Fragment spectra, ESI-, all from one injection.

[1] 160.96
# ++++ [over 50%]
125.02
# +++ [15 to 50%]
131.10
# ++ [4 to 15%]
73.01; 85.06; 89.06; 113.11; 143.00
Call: Tentative composition C6H3Cl2O-. May be an in-source fragment. Retention time: 2076 s. CE 35.

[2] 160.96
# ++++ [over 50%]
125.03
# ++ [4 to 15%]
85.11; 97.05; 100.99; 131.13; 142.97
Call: Tentative composition C6H3Cl2O-. May be an in-source fragment. Retention time: 2078 s. CE 35.

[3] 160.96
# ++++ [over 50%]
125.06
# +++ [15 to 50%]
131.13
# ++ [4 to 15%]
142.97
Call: Composition C6H3Cl2O-; not identified further. May be an in-source fragment. Retention time: 2080 s. CE 35.

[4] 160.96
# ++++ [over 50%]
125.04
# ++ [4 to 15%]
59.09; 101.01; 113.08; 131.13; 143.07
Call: Composition C6H3Cl2O-; not identified further. May be an in-source fragment. Retention time: 2081 s. CE 35.

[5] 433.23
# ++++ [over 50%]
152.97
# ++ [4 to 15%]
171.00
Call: Tentative composition C21H38O7P-. A better scan would help confirm this. Retention time: 2082 s. CE 35.

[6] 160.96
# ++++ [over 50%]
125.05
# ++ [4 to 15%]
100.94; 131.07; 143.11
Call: Tentative composition C6H3Cl2O-. May be an in-source fragment. Retention time: 2084 s. CE 35.

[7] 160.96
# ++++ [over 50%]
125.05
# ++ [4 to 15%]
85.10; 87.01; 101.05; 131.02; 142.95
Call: Tentative composition C6H3Cl2O-. May be an in-source fragment. Retention time: 2085 s. CE 35.

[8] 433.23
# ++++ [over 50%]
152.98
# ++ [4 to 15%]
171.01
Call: Tentative composition C21H38O7P-. A better scan would help confirm this. Retention time: 2085 s. CE 35.

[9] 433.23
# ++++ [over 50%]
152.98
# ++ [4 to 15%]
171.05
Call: Tentative composition C21H38O7P-. A better scan would help confirm this. Retention time: 2087 s. CE 35.

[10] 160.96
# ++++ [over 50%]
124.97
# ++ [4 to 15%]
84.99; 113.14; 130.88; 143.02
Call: Reads as inorganic or metal-containing ion. Retention time: 2087 s. CE 35.

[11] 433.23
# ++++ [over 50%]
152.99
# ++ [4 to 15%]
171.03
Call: Tentative composition C21H38O7P-. A better scan would help confirm this. Retention time: 2089 s. CE 35.

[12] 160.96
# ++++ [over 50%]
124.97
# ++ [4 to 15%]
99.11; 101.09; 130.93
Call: Tentative composition C6H3Cl2O-. May be an in-source fragment. Retention time: 2089 s. CE 35.

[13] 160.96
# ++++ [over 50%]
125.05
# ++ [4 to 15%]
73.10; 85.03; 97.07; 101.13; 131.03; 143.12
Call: Tentative composition C6H3Cl2O-. May be an in-source fragment. Retention time: 2091 s. CE 35.

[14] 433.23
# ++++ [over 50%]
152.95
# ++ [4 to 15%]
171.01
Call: Tentative composition C21H38O7P-. A better scan would help confirm this. Retention time: 2092 s. CE 35.

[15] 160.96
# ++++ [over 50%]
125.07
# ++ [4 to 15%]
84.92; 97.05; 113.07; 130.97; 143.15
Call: Tentative composition C6H3Cl2O-. May be an in-source fragment. Retention time: 2092 s. CE 35.

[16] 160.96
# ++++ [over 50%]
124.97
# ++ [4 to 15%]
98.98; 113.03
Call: Tentative composition C6H3Cl2O-. May be an in-source fragment. Retention time: 2094 s. CE 35.

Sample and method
Listed for the study as a whole: Jatropha curcas, blank sample
Acquired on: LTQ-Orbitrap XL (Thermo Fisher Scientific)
Sample metadata: isolate: KDRI2022_SE15_JC0001; dev stage: stage 1 (female flower-buds); tissue: fruit; organism: Jatropha curcas
Dataset: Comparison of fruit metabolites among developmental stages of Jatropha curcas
